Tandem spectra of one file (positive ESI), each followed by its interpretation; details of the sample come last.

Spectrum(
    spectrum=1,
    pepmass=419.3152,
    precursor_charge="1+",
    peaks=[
    (71.0861, 1000, "C5H11+"),
    (149.0234, 828, "C8H5O3+"),
    (57.0706, 479, "C4H9+"),
    (85.1016, 427, "C6H13+"),
    (224.7902, 82),
    (224.8138, 53),
    (265.2336, 42),
    (235.1491, 41)
]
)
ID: Ion C26H43O4+, likely [M+H]+ of C26H42O4; structure open. Class: Benzene and substituted derivatives. Retention time: 9.5 min.
Ranked candidates for C26H42O4 [M+H]+: Diisononyl phthalate, CC(C)CCCCCCOC(=O)c1ccccc1C(=O)OCCCCCCC(C)C: 0.30 | Bis(3,5,5-trimethylhexyl) phthalate, CC(CCOC(=O)c1ccccc1C(=O)OCCC(C)CC(C)(C)C)CC(C)(C)C: 0.05 | bis(2,4-dimethylheptyl) benzene-1,2-dicarboxylate, CCCC(C)CC(C)COC(=O)c1ccccc1C(=O)OCC(C)CC(C)CCC: 0.03 | other: 0.62

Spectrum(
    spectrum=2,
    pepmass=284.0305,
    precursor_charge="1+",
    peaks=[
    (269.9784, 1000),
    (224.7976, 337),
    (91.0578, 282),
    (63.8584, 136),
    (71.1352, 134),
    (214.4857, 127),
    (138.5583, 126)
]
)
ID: Reads as inorganic or metal-containing ion. Retention time: 9.6 min.

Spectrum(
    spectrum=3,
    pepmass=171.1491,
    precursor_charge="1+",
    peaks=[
    (72.0449, 1000, "C3H6NO+"),
    (89.0714, 967, "C3H9N2O+"),
    (171.1490, 805, "C9H19N2O+ (precursor)"),
    (83.0860, 300, "C6H11+"),
    (55.0549, 140, "C4H7+"),
    (69.0703, 42, "C5H9+")
]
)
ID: Ion C9H19N2O+, likely [M+H]+ of C9H18N2O; structure open. Retention time: 9.6 min.
Ranked candidates for C9H18N2O [M+H]+: 3-Cyclohexyl-1,1-dimethylurea, CN(C)C(=O)NC1CCCCC1: 0.28 | other: 0.72

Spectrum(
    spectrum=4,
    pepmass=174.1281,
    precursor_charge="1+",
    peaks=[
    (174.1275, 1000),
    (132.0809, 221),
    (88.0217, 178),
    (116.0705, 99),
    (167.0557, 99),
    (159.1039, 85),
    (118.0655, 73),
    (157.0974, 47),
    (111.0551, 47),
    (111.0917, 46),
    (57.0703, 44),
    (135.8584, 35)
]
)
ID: Ion C12H16N+, likely [M+H]+ of C12H15N; structure open. Retention time: 9.7 min.

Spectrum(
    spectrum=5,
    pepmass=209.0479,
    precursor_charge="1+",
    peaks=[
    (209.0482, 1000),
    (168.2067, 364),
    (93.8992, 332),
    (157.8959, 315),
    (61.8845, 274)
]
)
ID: Reads as inorganic or metal-containing ion. This scan alone may not settle the call. Retention time: 9.8 min.

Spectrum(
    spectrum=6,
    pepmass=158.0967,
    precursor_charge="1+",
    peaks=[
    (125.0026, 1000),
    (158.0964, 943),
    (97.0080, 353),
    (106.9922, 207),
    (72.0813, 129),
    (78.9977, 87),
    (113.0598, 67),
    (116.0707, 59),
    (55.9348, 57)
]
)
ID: No confident match or formula. Retention time: 9.9 min.

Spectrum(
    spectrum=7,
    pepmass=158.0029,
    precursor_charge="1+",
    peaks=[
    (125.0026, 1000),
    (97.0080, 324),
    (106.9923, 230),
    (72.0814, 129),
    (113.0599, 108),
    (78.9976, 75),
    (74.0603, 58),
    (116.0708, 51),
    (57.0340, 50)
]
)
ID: Unknown. Retention time: 9.9 min.

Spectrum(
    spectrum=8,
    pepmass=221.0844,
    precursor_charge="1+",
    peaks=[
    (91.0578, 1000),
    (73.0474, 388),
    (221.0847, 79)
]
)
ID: Reads as metal adduct ion. This scan alone may not settle the call. Retention time: 9.9 min.

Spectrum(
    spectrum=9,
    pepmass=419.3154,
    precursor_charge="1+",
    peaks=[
    (71.0861, 1000, "C5H11+"),
    (149.0232, 987, "C8H5O3+"),
    (57.0706, 555, "C4H9+"),
    (85.1017, 498, "C6H13+"),
    (224.7960, 78),
    (376.2881, 49),
    (199.1668, 44),
    (361.3545, 44),
    (384.0598, 43),
    (228.0685, 42)
]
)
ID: Ion C26H43O4+, likely [M+H]+ of C26H42O4; structure open. Retention time: 9.9 min.
Ranked candidates for C26H42O4 [M+H]+: Diisononyl phthalate, CC(C)CCCCCCOC(=O)c1ccccc1C(=O)OCCCCCCC(C)C: 0.30 | Bis(3,5,5-trimethylhexyl) phthalate, CC(CCOC(=O)c1ccccc1C(=O)OCCC(C)CC(C)(C)C)CC(C)(C)C: 0.05 | bis(2,4-dimethylheptyl) benzene-1,2-dicarboxylate, CCCC(C)CC(C)COC(=O)c1ccccc1C(=O)OCC(C)CC(C)CCC: 0.03 | other: 0.62

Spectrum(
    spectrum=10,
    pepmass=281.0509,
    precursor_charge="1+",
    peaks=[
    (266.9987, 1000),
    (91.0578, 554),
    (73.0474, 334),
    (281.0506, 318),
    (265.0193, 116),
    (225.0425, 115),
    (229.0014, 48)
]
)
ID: Reads as siloxane background ion. Retention time: 10.0 min.

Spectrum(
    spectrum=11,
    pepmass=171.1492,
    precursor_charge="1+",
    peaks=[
    (89.0714, 1000, "C3H9N2O+"),
    (72.0450, 926, "C3H6NO+"),
    (171.1492, 821, "C9H19N2O+ (precursor)"),
    (83.0860, 274, "C6H11+"),
    (55.0550, 124, "C4H7+")
]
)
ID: Ion C9H19N2O+, likely [M+H]+ of C9H18N2O; structure open. Retention time: 10.0 min.
Ranked candidates for C9H18N2O [M+H]+: 3-Cyclohexyl-1,1-dimethylurea, CN(C)C(=O)NC1CCCCC1: 0.28 | other: 0.72

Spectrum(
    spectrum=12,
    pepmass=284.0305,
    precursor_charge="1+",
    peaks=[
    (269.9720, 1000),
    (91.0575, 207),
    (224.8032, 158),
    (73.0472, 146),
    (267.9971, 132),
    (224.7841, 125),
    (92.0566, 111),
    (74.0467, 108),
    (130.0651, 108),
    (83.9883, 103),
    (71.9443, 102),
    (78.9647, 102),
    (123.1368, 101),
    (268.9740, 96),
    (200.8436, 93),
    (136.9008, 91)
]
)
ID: Reads as inorganic or metal-containing ion. This scan alone may not settle the call. Retention time: 10.0 min.

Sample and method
Organism: Escherichia coli
Instrument: Q Exactive HF
Preparation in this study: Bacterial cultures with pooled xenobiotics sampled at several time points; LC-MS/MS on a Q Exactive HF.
Run details: method: Q Exactive HF; time: time point 5
Title: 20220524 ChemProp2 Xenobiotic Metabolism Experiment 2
